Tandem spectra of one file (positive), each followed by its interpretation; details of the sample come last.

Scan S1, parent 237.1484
237.1482:100[precursor] 219.1382:91[C14H19O2+ (loss of H2O)] 121.0650:85[C8H9O+] 149.0963:65[C10H13O+ (loss of C4H8O2)] 131.0858:57[C10H11+] 173.1328:51[C13H17+ (loss of CH2O2 + H2O)] 191.1429:46[C13H19O+ (loss of CH2O2)] 107.0856:45[C8H11+] 201.1277:44[C14H17O+ (loss of 2 H2O)] 177.1276:43[C12H17O+ (loss of C2H4O2)]
ID: Likely formula C14H20O3 ([M+H]+, ion C14H21O3+). (p = 0.88). Retention 159 s.

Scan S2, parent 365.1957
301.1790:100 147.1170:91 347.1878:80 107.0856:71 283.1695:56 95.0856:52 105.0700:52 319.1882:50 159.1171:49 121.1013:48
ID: Mass differences fit CH2O2 + H2O to 301.1790. Low-mass fragments fit 107.0856 C8H11+, 105.0700 C8H9+, 95.0856 C7H11+. Formula: undetermined. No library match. Retention 172 s.

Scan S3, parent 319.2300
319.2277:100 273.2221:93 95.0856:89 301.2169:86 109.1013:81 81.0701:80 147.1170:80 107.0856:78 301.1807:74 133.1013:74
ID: Low-mass fragments fit 109.1013 C8H13+, 107.0856 C8H11+, 95.0856 C7H11+, 81.0701 C6H9+. Formula: undetermined. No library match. Retention 205 s.

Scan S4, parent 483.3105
149.0964:100[C10H13O+] 109.1013:94[C8H13+] 133.1014:82 107.0857:80[C8H11+] 95.0856:80[C7H11+] 121.1013:80 81.0701:64[C6H9+] 131.0857:63[C10H11+] 93.0700:62[C7H9+] 145.1014:58
ID: Ion formula probably C28H44NaO5+. Another ion of the same compound would help confirm this. (p = 0.67). Retention 226 s.

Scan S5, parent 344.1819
70.0654:100[C4H8N+] 185.0921:45[C8H13N2O3+] 229.1548:30[C11H21N2O3+] 86.0965:28[C5H12N+] 213.0870:24[C9H13N2O4+] 116.0706:16[C5H10NO2+] 344.1823:13[precursor] 201.1233:7[C9H17N2O3+] 88.0393:7[C3H6NO2+] 309.1440:7[C15H21N2O5+ (loss of H2O + NH3)]
ID: Tentatively Asp-Pro-Ile, CCC(C)C(NC(=O)C1CCCN1C(=O)C(N)CC(=O)O)C(=O)O or a related isomer (C15H25N3O6, [M+H]+). (p = 0.52). Retention 91 s.
Candidates for C15H25N3O6 [M+H]+, with the chance of each: Asp-Pro-Ile, CCC(C)C(NC(=O)C1CCCN1C(=O)C(N)CC(=O)O)C(=O)O (0.24); Asp-Pro-Leu, CC(C)CC(NC(=O)C1CCCN1C(=O)C(N)CC(=O)O)C(=O)O (0.16); other (0.60)

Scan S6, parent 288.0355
288.0347:100[precursor] 270.0247:47[C11H12NO3S2+ (loss of H2O)] 174.0875:35 222.0222:34[C10H8NO3S+ (loss of CH6OS)] 242.0302:34[C10H12NO2S2+ (loss of CH2O2)] 260.0407:33[C10H14NO3S2+ (loss of CO)] 208.0428:26[C10H10NO2S+ (loss of CH4O2S)] 236.0377:23[C11H10NO3S+ (loss of H4OS)] 86.0965:22 223.0296:17[C10H9NO3S+•]
ID: Ion formula probably C11H14NO4S2+. A better scan would help confirm this. (p = 0.73). Retention 112 s.

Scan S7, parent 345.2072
283.1692:100[C19H23O2+ (loss of C2H6O2)] 95.0856:56[C7H11+] 109.1013:52[C8H13+] 121.1013:50 81.0701:47[C6H9+] 107.0856:43[C8H11+] 269.1895:42[C19H25O+ (loss of C2H4O3)] 301.1790:41[C19H25O3+ (loss of C2H4O)] 93.0700:38[C7H9+] 293.2112:37
ID: Likely formula C21H28O4 ([M+H]+, ion C21H29O4+). A better scan would help confirm this. (p = 0.76). Retention 215 s.

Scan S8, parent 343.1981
70.0655:100[C4H8N+] 229.1549:56[C11H21N2O3+] 309.1437:53 267.1337:42[C13H19N2O4+ (loss of C2H8N2O)] 86.0966:29[C5H12N+] 155.0816:25[C7H11N2O2+] 326.1710:17[C15H24N3O5+ (loss of NH3)] 184.1083:13[C8H14N3O2+] 343.1992:11[precursor] 212.1032:10[C9H14N3O3+]
ID: Tentatively Asn-Pro-Ile, CCC(C)C(NC(=O)C1CCCN1C(=O)C(N)CC(N)=O)C(=O)O or a related isomer (C15H26N4O5, [M+H]+). (p = 0.52). Retention 80 s.
Candidates for C15H26N4O5 [M+H]+, with the chance of each: Asn-Pro-Ile, CCC(C)C(NC(=O)C1CCCN1C(=O)C(N)CC(N)=O)C(=O)O (0.14); Asn-Pro-Leu, CC(C)CC(NC(=O)C1CCCN1C(=O)C(N)CC(N)=O)C(=O)O (0.08); other (0.78)

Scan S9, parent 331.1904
331.1910:100[precursor] 203.1068:82[C13H15O2+] 285.1849:45[C19H25O2+ (loss of CH2O2)] 267.1743:44[C19H23O+ (loss of CH2O2 + H2O)] 123.1169:28[C9H15+] 109.1013:27[C8H13+] 313.1797:22[C20H25O3+ (loss of H2O)] 215.1070:17[C14H15O2+] 95.0856:17[C7H11+] 313.2162:17
ID: Ion formula probably C20H27O4+. A better scan would help confirm this. (p = 0.88). Retention 214 s.

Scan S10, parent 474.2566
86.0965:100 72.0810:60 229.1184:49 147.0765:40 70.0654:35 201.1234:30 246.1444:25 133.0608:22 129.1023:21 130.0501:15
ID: Low-mass fragments fit 147.0765 C5H11N2O3+, 130.0501 C5H8NO3+, 86.0965 C5H12N+, 72.0810 C4H10N+, 70.0654 C4H8N+. Often a marker: 86.0965 (leucine or isoleucine immonium), 70.0654 (proline immonium); isomers are possible. Formula: undetermined. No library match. Retention 81 s.

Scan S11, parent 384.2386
167.1069:100[C10H15O2+] 107.0857:74[C8H11+] 349.2017:63[C20H29O5+ (loss of H2O + NH3)] 275.2004:40[C18H27O2+] 149.0964:31[C10H13O+] 162.1278:30[C11H16N+] 121.1012:30 109.1013:29[C8H13+] 303.1959:28[C19H27O3+ (loss of CH7NO3)] 95.0857:28[C7H11+]
ID: Ion formula C20H34NO6+; adduct and structure open. A better scan would help confirm this. (p = 0.95). Retention 200 s.

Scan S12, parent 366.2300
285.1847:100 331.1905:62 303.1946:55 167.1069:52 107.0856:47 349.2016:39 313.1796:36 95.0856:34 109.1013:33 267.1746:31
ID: Low-mass fragments fit 109.1013 C8H13+, 107.0856 C8H11+, 95.0856 C7H11+. Formula: undetermined. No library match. Retention 194 s.

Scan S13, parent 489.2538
86.0965:100[C5H12N+] 72.0810:74[C4H10N+] 229.1184:37[C10H17N2O4+] 243.1338:23[C11H19N2O4+] 201.1234:22[C9H17N2O3+] 215.1392:22[C10H19N2O3+] 148.0605:22[C5H10NO4+] 261.1442:21[C11H21N2O5+] 70.0654:21[C4H8N+] 247.1286:16[C10H19N2O5+]
ID: Likely formula C21H36N4O9 ([M+H]+, ion C21H37N4O9+). Likely class: Polypeptides. (p = 0.89). Retention 96 s.

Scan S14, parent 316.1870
70.0654:100[C4H8N+] 157.0973:61[C7H13N2O2+] 229.1548:59[C11H21N2O3+ (loss of C3H5NO2)] 185.0922:37[C8H13N2O3+] 86.0965:31[C5H12N+] 316.1864:14[precursor] 60.0448:11[C2H6NO+] 72.0810:10[C4H10N+] 132.1021:7[C6H14NO2+] 116.0706:5[C5H10NO2+]
ID: Tentatively Ser-Pro-Ile, CCC(C)C(NC(=O)C1CCCN1C(=O)C(N)CO)C(=O)O or a related isomer (C14H25N3O5, [M+H]+). (p = 0.55). Retention 70 s.
Candidates for C14H25N3O5 [M+H]+, with the chance of each: Ser-Pro-Ile, CCC(C)C(NC(=O)C1CCCN1C(=O)C(N)CO)C(=O)O (0.55); Ser-Pro-Leu, CC(C)CC(NC(=O)C1CCCN1C(=O)C(N)CO)C(=O)O (0.10); other (0.35)

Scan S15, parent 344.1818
70.0654:100[C4H8N+] 185.0922:59[C8H13N2O3+] 229.1548:44[C11H21N2O3+] 86.0965:37[C5H12N+] 213.0871:27[C9H13N2O4+] 344.1822:13[precursor] 309.1439:11[C15H21N2O5+ (loss of H2O + NH3)] 88.0394:9[C3H6NO2+] 239.1391:9[C12H19N2O3+] 132.1019:8[C6H14NO2+]
ID: Tentatively Asp-Pro-Ile, CCC(C)C(NC(=O)C1CCCN1C(=O)C(N)CC(=O)O)C(=O)O or a related isomer (C15H25N3O6, [M+H]+). (p = 0.52). Retention 74 s.
Candidates for C15H25N3O6 [M+H]+, with the chance of each: Asp-Pro-Ile, CCC(C)C(NC(=O)C1CCCN1C(=O)C(N)CC(=O)O)C(=O)O (0.24); Asp-Pro-Leu, CC(C)CC(NC(=O)C1CCCN1C(=O)C(N)CC(=O)O)C(=O)O (0.16); other (0.60)

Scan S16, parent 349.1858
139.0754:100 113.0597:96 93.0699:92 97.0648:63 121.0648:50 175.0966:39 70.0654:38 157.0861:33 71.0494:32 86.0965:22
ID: Low-mass fragments fit 157.0861 C8H13O3+, 93.0699 C7H9+, 86.0965 C5H12N+, 71.0494 C4H7O+, 70.0654 C4H8N+. Often a marker: 86.0965 (leucine or isoleucine immonium), 70.0654 (proline immonium); isomers are possible. Formula candidates: C17H25N4O4+ (score 0.15, explains 100%). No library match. Retention 90 s.

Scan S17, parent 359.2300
180.0479:100 86.0965:36[C5H12N+] 70.0655:19[C4H8N+] 117.0573:17[C8H7N+•] 72.0811:14[C4H10N+] 163.0453:10 129.1023:10[C6H13N2O+] 132.1020:9[C6H14NO2+] 181.0511:8 143.1180:6[C7H15N2O+]
ID: Likely formula C16H30N4O5 ([M+H]+, ion C16H31N4O5+). A better scan would help confirm this. (p = 0.87). Retention 112 s.

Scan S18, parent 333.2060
314.1749:100 315.1932:37 333.2052:35[precursor] 269.1902:35[C19H25O+ (loss of CH2O2 + H2O)] 287.2006:27[C19H27O2+ (loss of CH2O2)] 201.0912:22[C13H13O2+] 95.0856:19[C7H11+] 145.1013:17 287.1643:15[C18H23O3+ (loss of C2H6O)] 107.0857:14[C8H11+]
ID: Likely formula C20H28O4 ([M+H]+, ion C20H29O4+). (p = 0.92). Retention 168 s.
Candidates for C20H28O4 [M+H]+, with the chance of each: C=C1CCC2C(C)(CO)C(O)CCC2(C)C1C=CC1=CCOC1=O (0.09); C=C1C(=O)OC23CCC4C(C)(C(=O)O)CCCC4(C)C2CCC1C3 (0.03); Inonotolide C, CC12CCOC1C1=CC3OC(=O)C4(C)CCCC(C)(C34)C1(O)CC2 (0.03); other (0.85)

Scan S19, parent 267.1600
121.0649:100[C8H9O+] 221.1536:62[C14H21O2+ (loss of CH2O2)] 213.1124:62[C11H17O4+ (loss of C4H6)] 249.1496:59[C15H21O3+ (loss of H2O)] 203.1430:57[C14H19O+ (loss of CH2O2 + H2O)] 231.1389:54[C15H19O2+ (loss of 2 H2O)] 185.1325:50[C14H17+ (loss of CH6O4)] 175.0968:49[C8H15O4+ (loss of C7H8)] 191.1068:48[C12H15O2+ (loss of C3H8O2)] 171.1169:46[C13H15+ (loss of C2H8O4)]
ID: Ion formula probably C15H23O4+. (p = 0.87). Retention 119 s.

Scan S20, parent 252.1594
252.1593:100[precursor] 158.0602:56 216.1386:36[C14H18NO+ (loss of 2 H2O)] 234.1489:31[C14H20NO2+ (loss of H2O)] 192.1384:24[C12H18NO+ (loss of C2H4O2)] 188.1435:19[C13H18N+ (loss of CH2O2 + H2O)] 186.0551:12 190.1591:5[C13H20N+ (loss of CH2O3)] 130.0652:3[C9H8N+] 159.0636:3
ID: Ion formula probably C14H22NO3+. (p = 0.85). Retention 115 s.

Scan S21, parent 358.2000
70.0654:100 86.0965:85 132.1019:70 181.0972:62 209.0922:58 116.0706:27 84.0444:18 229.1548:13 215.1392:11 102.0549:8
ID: Low-mass fragments fit 116.0706 C5H10NO2+, 102.0549 C4H8NO2+, 86.0965 C5H12N+, 84.0444 C4H6NO+, 70.0654 C4H8N+. Often a marker: 86.0965 (leucine or isoleucine immonium), 84.0444 (glutamate or glutamine fragment), 70.0654 (proline immonium); isomers are possible. Formula: undetermined. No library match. Retention 79 s.

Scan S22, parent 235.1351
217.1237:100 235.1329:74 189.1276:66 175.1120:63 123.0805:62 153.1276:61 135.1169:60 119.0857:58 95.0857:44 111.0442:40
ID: Mass differences fit H2O to 217.1237. Low-mass fragments fit 153.1276 C10H17O+. Formula: undetermined. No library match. Retention 169 s.

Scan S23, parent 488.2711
86.0965:100[C5H12N+] 147.0765:98[C5H11N2O3+] 72.0811:70[C4H10N+] 229.1186:59[C10H17N2O4+] 260.1603:52[C11H22N3O4+] 70.0654:41[C4H8N+] 201.1234:38[C9H17N2O3+] 129.1023:34[C6H13N2O+] 130.0499:34[C5H8NO3+] 102.0551:12[C4H8NO2+]
ID: Ion formula probably C21H38N5O8+. (p = 0.68). Retention 82 s.

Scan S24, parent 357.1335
137.0598:100[C8H9O2+] 203.0704:60[C12H11O3+] 175.0755:45[C11H11O2+] 339.1229:15[C20H19O5+ (loss of H2O)] 215.0703:11[C13H11O3+] 151.0391:9[C8H7O3+] 161.0599:9[C10H9O2+] 86.0966:8 191.0704:8[C11H11O3+] 279.1010:7[C18H15O3+ (loss of C2H6O3)]
ID: Ion formula C20H21O6+; adduct and structure open. A better scan would help confirm this. (p = 0.95). Retention 140 s.

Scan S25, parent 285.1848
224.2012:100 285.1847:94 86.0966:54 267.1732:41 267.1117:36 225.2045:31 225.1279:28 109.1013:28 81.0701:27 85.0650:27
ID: Low-mass fragments fit 109.1013 C8H13+, 86.0966 C5H12N+, 85.0650 C5H9O+, 81.0701 C6H9+. Often a marker: 86.0966 (leucine or isoleucine immonium); isomers are possible. Formula: undetermined. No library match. Retention 215 s.

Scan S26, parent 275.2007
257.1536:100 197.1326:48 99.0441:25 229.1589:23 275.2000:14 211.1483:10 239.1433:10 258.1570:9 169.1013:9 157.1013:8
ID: Ion formula C18H27O2+; adduct and structure open. Retention 219 s.

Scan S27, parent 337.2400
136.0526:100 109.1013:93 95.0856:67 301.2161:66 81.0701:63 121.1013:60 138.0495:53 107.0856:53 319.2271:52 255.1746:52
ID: Low-mass fragments fit 109.1013 C8H13+, 107.0856 C8H11+, 95.0856 C7H11+, 81.0701 C6H9+. Formula: undetermined. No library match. Retention 224 s.

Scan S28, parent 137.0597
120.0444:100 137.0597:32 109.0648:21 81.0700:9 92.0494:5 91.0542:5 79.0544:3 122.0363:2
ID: Likely formula C8H8O2 ([M+H]+, ion C8H9O2+). Much of the strong signal is not assigned to this ion. Retention 102 s.

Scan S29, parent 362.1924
203.1026:100[C8H15N2O4+] 231.0975:69[C9H15N2O5+] 140.0706:38[C7H10NO2+] 74.0603:31[C3H8NO+] 168.0656:23[C8H10NO3+] 86.0965:19[C5H12N+] 185.0923:17[C8H13N2O3+] 243.1339:15[C11H19N2O4+] 101.0710:15[C4H9N2O+] 84.0445:15[C4H6NO+]
ID: Tentatively Thr-Glu-Ile, CCC(C)C(NC(=O)C(CCC(=O)O)NC(=O)C(N)C(C)O)C(=O)O or a related isomer (C15H27N3O7, [M+H]+). Likely class: Polypeptides. (p = 0.52). Retention 79 s.
Candidates for C15H27N3O7 [M+H]+, with the chance of each: Thr-Glu-Leu, CC(C)CC(NC(=O)C(CCC(=O)O)NC(=O)C(N)C(C)O)C(=O)O (0.25); Thr-Glu-Ile, CCC(C)C(NC(=O)C(CCC(=O)O)NC(=O)C(N)C(C)O)C(=O)O (0.09); other (0.66)

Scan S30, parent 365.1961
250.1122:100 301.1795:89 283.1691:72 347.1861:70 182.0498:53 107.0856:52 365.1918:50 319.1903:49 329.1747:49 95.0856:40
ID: Mass differences fit H2O to 347.1861, 2 H2O to 329.1747, CH2O2 to 319.1903, CH2O2 + H2O to 301.1795. Low-mass fragments fit 107.0856 C8H11+, 95.0856 C7H11+. Formula: undetermined. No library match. Retention 186 s.

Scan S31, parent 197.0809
137.0598:100[C8H9O2+ (loss of C2H4O2)] 147.0441:48[C9H7O2+ (loss of CH6O2)] 119.0492:26[C8H7O+ (loss of C2H6O3)] 91.0542:6[C7H7+] 151.0753:6[C9H11O2+ (loss of CH2O2)] 179.0701:6[C10H11O3+ (loss of H2O)] 179.1181:5 138.0634:4 123.0804:2 148.0475:2
ID: Tentatively 4Hydroxy3MEthoxyPhenylPropionic acid, COc1cc(CCC(=O)O)ccc1O or a related isomer (C10H12O4, [M+H]+). (p = 0.65). Retention 92 s.
Candidates for C10H12O4 [M+H]+, with the chance of each: 4Hydroxy3MEthoxyPhenylPropionic acid, COc1cc(CCC(=O)O)ccc1O (0.16); COc1cc(CC(=O)CO)ccc1O (0.09); 1-(4-hydroxy-3-methoxyphenyl)-2-methoxyethanone, COCC(=O)c1ccc(O)c(OC)c1 (0.08); other (0.67)

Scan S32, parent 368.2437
167.1069:100[C10H15O2+] 107.0856:30[C8H11+] 305.2105:16[C19H29O3+ (loss of CH5NO2)] 333.2062:12[C20H29O4+ (loss of H2O + NH3)] 287.2003:11[C19H27O2+ (loss of CH7NO3)] 149.0964:9[C10H13O+] 121.1012:8 95.0856:8[C7H11+] 81.0701:7[C6H9+] 109.1013:7[C8H13+]
ID: Ion formula C20H34NO5+; adduct and structure open. A better scan would help confirm this. (p = 0.92). Retention 221 s.

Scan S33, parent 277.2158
259.1695:100 95.0856:95[C7H11+] 277.2162:92[precursor] 93.0700:90[C7H9+] 121.1013:89 107.0856:84[C8H11+] 81.0701:73[C6H9+] 109.1013:66[C8H13+] 133.1013:65 123.0805:64[C8H11O+]
ID: Ion formula C18H29O2+; adduct and structure open. (p = 1.00). Retention 185 s.

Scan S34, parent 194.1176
194.1181:100[precursor] 135.0441:31[C8H7O2+ (loss of C3H9N)] 58.0656:9[C3H8N+] 176.1071:7[C11H14NO+ (loss of H2O)] 149.0597:4[C9H9O2+ (loss of C2H7N)] 177.0541:4 89.0599:3 107.0492:3[C7H7O+ (loss of C4H9NO)] 165.0547:3 136.0756:3[C8H10NO+ (loss of C3H6O)]
ID: Likely formula C11H15NO2 ([M+H]+, ion C11H16NO2+). (p = 0.90). Retention 79 s.

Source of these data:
Source given for the study: environmental samples
Instrument: Q Exactive
Preparation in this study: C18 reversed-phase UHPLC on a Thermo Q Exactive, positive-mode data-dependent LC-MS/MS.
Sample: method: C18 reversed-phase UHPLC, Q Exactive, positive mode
Study: EMP 500 Metabolomics
Tags: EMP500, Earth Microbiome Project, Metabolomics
